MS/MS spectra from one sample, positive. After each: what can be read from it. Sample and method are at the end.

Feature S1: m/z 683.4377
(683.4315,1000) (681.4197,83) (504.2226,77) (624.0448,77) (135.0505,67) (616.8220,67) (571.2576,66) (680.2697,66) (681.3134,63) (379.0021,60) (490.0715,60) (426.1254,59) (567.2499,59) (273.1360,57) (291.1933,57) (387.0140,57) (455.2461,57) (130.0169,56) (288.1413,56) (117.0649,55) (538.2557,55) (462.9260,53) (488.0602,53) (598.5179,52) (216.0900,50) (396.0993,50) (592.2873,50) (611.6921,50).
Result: Tentative composition C35H64NaO11+. Another ion of the same compound would help confirm this. Retention time: 6.0 min.

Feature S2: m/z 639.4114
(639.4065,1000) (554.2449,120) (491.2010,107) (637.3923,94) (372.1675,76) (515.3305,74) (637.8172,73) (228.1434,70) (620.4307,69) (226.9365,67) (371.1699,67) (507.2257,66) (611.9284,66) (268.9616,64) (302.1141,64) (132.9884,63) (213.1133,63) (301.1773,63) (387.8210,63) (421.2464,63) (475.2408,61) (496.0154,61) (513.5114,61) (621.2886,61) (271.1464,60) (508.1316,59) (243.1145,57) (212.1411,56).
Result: Tentative composition C33H60NaO10+. Another ion of the same compound would help confirm this. Retention time: 6.0 min.

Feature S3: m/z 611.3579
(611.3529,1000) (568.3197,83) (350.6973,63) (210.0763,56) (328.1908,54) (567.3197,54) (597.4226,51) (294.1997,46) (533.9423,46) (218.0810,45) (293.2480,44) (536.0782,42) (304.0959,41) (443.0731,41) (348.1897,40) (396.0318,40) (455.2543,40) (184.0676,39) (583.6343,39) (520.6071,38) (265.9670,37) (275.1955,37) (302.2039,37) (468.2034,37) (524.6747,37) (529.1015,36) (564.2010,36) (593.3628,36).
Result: Tentative composition C31H56KO9+. Another ion of the same compound would help confirm this. Retention time: 6.3 min.

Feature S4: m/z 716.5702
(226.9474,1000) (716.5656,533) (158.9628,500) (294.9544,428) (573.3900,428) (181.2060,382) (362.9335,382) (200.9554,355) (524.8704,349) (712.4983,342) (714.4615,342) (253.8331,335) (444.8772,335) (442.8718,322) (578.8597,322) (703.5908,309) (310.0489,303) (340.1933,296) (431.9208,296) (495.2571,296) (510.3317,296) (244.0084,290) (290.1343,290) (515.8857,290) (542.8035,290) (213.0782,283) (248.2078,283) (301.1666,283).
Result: Tentative composition C40H78NO9+. Another ion of the same compound would help confirm this. Much of the strong signal is not assigned to this ion. Retention time: 10.4 min.

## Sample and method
Sample origin: Cyanobacteria
Acquired on: maXis
Preparation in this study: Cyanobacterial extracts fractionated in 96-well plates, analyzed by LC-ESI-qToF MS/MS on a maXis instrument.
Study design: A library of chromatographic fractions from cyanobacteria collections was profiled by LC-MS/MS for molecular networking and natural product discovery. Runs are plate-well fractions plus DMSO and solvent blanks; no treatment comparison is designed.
Run details: method: LC-ESI-qToF MS/MS, maXis
Study: Cyanobacteria
Repository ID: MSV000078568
